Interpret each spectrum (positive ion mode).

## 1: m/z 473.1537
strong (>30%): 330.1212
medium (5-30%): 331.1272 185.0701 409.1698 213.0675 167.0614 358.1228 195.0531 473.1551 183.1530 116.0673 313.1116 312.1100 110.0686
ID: Unknown. Observed at 5.2 min.

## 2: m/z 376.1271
strong (>30%): 185.0721 [C11H9N2O+] 167.0599 [C11H7N2+] 330.1206 [C20H16N3O2+] 213.0627
medium (5-30%): 143.0701 [C7H11O3+] 186.0741 267.1112 [C16H15N2O2+] 312.1109 313.1978 215.0714 [C13H11O3+] 125.0246 [C6H5O3+] 168.0554 [C10H6N3+] 136.0922 188.0776
ID: Likely formula C21H17N3O4 ([M+H]+, ion C21H18N3O4+). This scan alone may not settle the call. (p = 0.91). Observed at 5.2 min.
Structure candidates for C21H17N3O4 [M+H]+, most likely first: O=C(NC(Cc1ccc(O)cc1)C(=O)O)c1cc2c(cn1)[nH]c1ccccc12 (15%) | O=C(NC(Cc1ccc(O)cc1)C(=O)O)c1nccc2c1[nH]c1ccccc12 (in silico) (15%) | none of these (70%)

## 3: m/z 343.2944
strong (>30%): 240.2321 [C15H30NO+]
medium (5-30%): 241.2311 183.1742 [C12H23O+] 335.1497 116.0716 [C5H10NO2+] 300.0210 97.0977 96.0682 110.0727 222.0654 111.0778 267.0978 335.1913 265.1170
ID: Tentative composition C19H39N2O3+. (p = 0.68). Observed at 5.3 min.

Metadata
Source given for the study: environmental samples
Instrument: maXis
Preparation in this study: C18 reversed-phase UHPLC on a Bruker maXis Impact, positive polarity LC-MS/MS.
Sample: material: bacterial isolate; setting: cave
Title: Cave Bacteria Metabolic Profiling
Keywords: Cave Bacteria
Repository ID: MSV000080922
